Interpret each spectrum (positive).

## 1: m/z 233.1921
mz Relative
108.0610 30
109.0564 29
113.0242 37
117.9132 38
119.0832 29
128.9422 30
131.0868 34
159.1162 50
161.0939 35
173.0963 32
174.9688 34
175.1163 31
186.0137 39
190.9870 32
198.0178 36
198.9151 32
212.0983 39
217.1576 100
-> Best ion formula, uncertain: C16H25O+. This scan alone may not settle the call. Much of the strong signal is not assigned to this ion. RT = 6.3 min

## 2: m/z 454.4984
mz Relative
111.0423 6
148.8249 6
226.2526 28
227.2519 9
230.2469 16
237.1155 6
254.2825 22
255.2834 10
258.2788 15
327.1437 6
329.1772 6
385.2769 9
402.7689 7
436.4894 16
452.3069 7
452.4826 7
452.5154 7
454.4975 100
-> Best ion formula, uncertain: C30H64NO+. RT = 11.5 min

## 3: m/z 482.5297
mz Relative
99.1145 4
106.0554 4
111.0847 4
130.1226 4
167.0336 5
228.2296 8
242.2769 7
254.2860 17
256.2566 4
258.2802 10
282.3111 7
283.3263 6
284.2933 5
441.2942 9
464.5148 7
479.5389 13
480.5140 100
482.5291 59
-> Best ion formula, uncertain: C32H68NO+. This scan alone may not settle the call. RT = 9.8 min

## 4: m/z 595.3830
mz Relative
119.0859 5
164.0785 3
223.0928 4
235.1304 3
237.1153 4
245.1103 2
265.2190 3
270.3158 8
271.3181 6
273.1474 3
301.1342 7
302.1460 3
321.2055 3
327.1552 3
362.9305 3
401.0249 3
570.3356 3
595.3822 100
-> Best ion formula, uncertain: C31H56NaO9+. This ion alone may not settle the call. RT = 7.1 min

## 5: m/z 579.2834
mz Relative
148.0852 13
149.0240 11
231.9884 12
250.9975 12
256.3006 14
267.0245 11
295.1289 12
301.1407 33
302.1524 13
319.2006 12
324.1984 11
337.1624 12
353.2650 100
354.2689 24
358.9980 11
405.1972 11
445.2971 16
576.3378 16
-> Tentatively the lipid SQMG 16:0 (C25H48O11S, [M+Na]+). This scan alone may not settle the call. Estimated probability 0.65. RT = 6.8 min.
Peaks: 149.0240 C8H5O3+ | 405.1972 C19H33O7S+

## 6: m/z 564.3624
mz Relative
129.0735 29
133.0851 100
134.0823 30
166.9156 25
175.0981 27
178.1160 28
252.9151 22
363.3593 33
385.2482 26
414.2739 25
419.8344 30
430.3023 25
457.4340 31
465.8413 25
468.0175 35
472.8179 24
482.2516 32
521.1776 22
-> Best ion formula, uncertain: C24H54NO13+. Much of the strong signal is not assigned to this ion. RT = 4.0 min

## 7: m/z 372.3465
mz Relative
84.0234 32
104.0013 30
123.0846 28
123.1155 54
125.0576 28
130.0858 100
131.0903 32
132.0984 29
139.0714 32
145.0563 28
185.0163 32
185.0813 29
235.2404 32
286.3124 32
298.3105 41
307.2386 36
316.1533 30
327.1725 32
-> Best ion formula, uncertain: C22H46NO3+. Much of the strong signal is not assigned to this ion. RT = 8.4 min

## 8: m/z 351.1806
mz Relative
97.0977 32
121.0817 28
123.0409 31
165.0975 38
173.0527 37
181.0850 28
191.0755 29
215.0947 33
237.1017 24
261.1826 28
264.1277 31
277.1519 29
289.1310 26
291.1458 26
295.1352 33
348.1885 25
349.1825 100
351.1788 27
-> Best ion formula, uncertain: C17H28NaO6+. The call may need more than this one scan. Much of the strong signal is not assigned to this ion. RT = 13.1 min

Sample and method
Organisms in the study include: Acropora, Porites
Mass spectrometer: maXis
Study design: Coral holobionts on remote reef islands were sampled along transects across the interface with competing algae or other corals. Samples A to E run from coral, through the interaction zone, into the competitor. The study tests how self versus non-self interactions change the coral metabolome.
Run details: method: maXis qTOF positive mode; extract: 70% methanol; material: coral or algae tissue disc; transect sample: E; setting: Millennium island
Data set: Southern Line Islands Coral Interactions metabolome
